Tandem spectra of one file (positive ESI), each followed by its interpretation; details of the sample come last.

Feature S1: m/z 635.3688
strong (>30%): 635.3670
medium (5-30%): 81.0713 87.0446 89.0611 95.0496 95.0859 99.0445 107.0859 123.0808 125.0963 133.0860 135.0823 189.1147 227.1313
Low-mass fragments fit 133.0860 C6H13O3+, 125.0963 C8H13O+, 123.0808 C8H11O+, 107.0859 C8H11+, 99.0445 C5H7O2+, 95.0859 C7H11+, 95.0496 C6H7O+, 87.0446 C4H7O2+. Often a marker: 133.0860 (polyethylene glycol unit); isomers are possible. No formula scored well. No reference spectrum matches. Retention 242 s.

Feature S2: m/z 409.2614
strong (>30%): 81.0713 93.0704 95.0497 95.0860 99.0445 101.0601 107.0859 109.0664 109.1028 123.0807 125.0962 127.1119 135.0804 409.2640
Low-mass fragments fit 127.1119 C8H15O+, 125.0962 C8H13O+, 123.0807 C8H11O+, 107.0859 C8H11+, 101.0601 C5H9O2+, 99.0445 C5H7O2+, 95.0860 C7H11+, 95.0497 C6H7O+, 93.0704 C7H9+. No formula scored well. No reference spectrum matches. Retention 242 s.

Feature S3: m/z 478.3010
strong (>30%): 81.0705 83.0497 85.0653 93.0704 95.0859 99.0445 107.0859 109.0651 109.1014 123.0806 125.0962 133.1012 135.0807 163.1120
Ion formula probably C23H44NO9+. Retention 242 s.
Annotated peaks: 163.1120 C11H15O+; 135.0807 C9H11O+; 133.1012 C10H13+; 125.0962 C8H13O+; 123.0806 C8H11O+; 109.1014 C8H13+; 109.0651 C7H9O+; 107.0859 C8H11+; 99.0445 C5H7O2+; 95.0859 C7H11+; 93.0704 C7H9+; 85.0653 C5H9O+; 83.0497 C5H7O+; 81.0705 C6H9+

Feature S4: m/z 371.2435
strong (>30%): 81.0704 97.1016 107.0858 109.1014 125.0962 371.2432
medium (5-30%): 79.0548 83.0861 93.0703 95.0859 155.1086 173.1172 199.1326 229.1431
Tentative formulas, best first: C20H35O6+ 0.61. The first would be C20H34O6 as [M+H]+. If C20H35O6+: assigned ions: 229.1431 C12H21O4+, 199.1326 C11H19O3+, 173.1172 C9H17O3+, 125.0962 C8H13O+, 109.1014 C8H13+, 107.0858 C8H11+, 97.1016 C7H13+, 95.0859 C7H11+, 93.0703 C7H9+, 83.0861 C6H11+, 81.0704 C6H9+, 79.0548 C6H7+. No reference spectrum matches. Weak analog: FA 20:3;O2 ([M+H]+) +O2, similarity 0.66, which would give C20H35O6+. Retention 243 s.

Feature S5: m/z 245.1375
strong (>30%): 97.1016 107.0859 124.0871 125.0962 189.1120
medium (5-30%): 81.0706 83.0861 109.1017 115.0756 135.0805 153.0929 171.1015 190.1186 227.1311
Low-mass fragments fit 125.0962 C8H13O+, 124.0871 C6H10N3+, 115.0756 C6H11O2+, 109.1017 C8H13+, 107.0859 C8H11+, 97.1016 C7H13+, 83.0861 C6H11+, 81.0706 C6H9+. Tentative formulas, best first: C12H21O5+ 0.21. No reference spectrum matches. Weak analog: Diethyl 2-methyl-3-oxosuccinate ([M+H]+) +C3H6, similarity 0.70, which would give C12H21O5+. Retention 244 s.

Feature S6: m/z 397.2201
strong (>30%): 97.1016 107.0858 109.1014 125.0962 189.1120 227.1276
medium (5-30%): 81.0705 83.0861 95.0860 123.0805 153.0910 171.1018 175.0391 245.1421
Low-mass fragments fit 171.1018 C9H15O3+, 125.0962 C8H13O+, 123.0805 C8H11O+, 109.1014 C8H13+, 107.0858 C8H11+, 97.1016 C7H13+, 95.0860 C7H11+, 83.0861 C6H11+, 81.0705 C6H9+. Tentative formulas, best first: C19H34NaO7+ 0.14; C21H33O7+ 0.12. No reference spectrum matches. Retention 244 s.

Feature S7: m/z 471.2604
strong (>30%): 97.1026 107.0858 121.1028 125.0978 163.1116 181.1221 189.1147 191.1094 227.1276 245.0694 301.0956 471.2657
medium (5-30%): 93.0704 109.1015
Low-mass fragments fit 109.1015 C8H13+, 107.0858 C8H11+, 93.0704 C7H9+. No formula scored well. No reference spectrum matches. Retention 244 s.

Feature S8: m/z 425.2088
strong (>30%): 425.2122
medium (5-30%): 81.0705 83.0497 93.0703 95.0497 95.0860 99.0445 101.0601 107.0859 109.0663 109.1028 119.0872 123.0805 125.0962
Low-mass fragments fit 125.0962 C8H13O+, 123.0805 C8H11O+, 107.0859 C8H11+, 101.0601 C5H9O2+, 99.0445 C5H7O2+, 95.0860 C7H11+, 95.0497 C6H7O+, 93.0703 C7H9+, 83.0497 C5H7O+, 81.0705 C6H9+. No formula scored well. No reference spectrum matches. Retention 244 s.

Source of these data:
Listed for the study as a whole: Homo sapiens, environmental samples
MS platform: Orbitrap (Q-Exactive)
Preparation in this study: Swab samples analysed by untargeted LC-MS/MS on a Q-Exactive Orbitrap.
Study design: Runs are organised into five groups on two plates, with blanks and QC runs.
Material: swab
